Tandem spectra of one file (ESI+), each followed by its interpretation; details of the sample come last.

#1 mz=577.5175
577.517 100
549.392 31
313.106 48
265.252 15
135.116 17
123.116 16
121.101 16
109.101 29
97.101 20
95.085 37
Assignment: The ion is C37H69O4+. Likely class: Glycerolipids. RT 17.9 min.
Assigned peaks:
  95.085: C7H11+
  97.101: C7H13+
  109.101: C8H13+
  121.101: C9H13+
  123.116: C9H15+
  135.116: C10H15+
  265.252: C18H33O+
  577.517: C37H69O4+ precursor

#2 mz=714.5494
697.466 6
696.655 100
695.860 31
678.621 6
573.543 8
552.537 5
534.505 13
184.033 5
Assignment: Best ion formula, uncertain: C40H76NO9+. This ion alone may not settle the call. Some main peaks are unassigned, so the spectrum may be mixed. RT 17.7 min.

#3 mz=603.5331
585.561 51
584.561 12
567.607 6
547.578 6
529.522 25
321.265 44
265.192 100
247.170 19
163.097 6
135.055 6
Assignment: The ion is C39H71O4+. A better scan would help confirm this. RT 17.8 min.

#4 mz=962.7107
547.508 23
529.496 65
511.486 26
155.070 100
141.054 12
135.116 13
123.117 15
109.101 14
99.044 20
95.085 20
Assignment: Low-mass fragments fit 155.070 C8H11O3+, 135.116 C10H15+, 123.117 C9H15+, 109.101 C8H13+, 99.044 C5H7O2+, 95.085 C7H11+. Formula: undetermined. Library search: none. RT 17.7 min.

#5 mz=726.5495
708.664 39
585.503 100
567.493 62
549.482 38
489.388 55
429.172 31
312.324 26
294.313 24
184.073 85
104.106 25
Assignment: Low-mass fragments fit 104.106 C5H14NO+. Possible markers: 104.106 (choline). Formula: undetermined. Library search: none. RT 17.7 min.

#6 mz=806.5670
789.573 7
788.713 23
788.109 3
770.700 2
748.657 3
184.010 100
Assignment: Best ion formula, uncertain: C46H81NO8P+. A better scan would help confirm this. RT 17.9 min.

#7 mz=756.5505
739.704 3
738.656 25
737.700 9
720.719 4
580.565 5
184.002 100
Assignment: Likely the lipid PC 34:3 (C42H78NO8P, [M+H]+). RT 17.7 min.
Assigned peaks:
  580.565: C37H74NO3+

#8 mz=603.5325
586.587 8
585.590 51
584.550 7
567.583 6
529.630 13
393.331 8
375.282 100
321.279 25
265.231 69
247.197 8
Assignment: Best ion formula, uncertain: C39H71O4+. Some main peaks are unassigned, so the spectrum may be mixed. RT 18.0 min.

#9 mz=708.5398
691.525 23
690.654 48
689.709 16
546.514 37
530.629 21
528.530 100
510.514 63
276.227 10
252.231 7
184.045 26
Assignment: Best ion formula, uncertain: C41H74NO8+. A better scan would help confirm this. RT 17.9 min.

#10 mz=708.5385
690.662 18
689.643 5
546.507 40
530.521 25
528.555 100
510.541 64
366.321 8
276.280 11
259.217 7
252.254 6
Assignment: The ion is C41H74NO8+. A better scan would help confirm this. RT 17.7 min.

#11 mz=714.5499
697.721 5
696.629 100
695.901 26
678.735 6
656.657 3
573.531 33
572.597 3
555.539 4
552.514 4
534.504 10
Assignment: Best ion formula, uncertain: C40H76NO9+. A better scan would help confirm this. Some main peaks are unassigned, so the spectrum may be mixed. RT 17.8 min.

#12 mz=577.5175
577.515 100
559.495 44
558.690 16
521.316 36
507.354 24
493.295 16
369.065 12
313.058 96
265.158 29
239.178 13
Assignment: The ion is C37H69O4+. A better scan would help confirm this. Some main peaks are unassigned, so the spectrum may be mixed. RT 17.9 min.

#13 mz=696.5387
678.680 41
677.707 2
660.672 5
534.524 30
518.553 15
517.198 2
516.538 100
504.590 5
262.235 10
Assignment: Best ion formula, uncertain: C40H74NO8+. A better scan would help confirm this. RT 17.8 min.

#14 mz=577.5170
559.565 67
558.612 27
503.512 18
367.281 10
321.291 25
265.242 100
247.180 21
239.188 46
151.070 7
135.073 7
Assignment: The ion is C37H69O4+. A better scan would help confirm this. RT 17.7 min.

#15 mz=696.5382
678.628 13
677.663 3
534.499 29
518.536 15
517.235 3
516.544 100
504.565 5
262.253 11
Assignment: Best ion formula, uncertain: C40H74NO8+. RT 17.6 min.

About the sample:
Source given for the study: soil microbial community
Instrument: LTQ Orbitrap Velos Pro
Method: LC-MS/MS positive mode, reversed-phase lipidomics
Time: 0 min after wet-up
Material: arid grassland soil
Treatment: dry soil, no rewetting
Study: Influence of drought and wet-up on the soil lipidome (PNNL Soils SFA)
Keywords: soil lipidomics, drought, wet-up
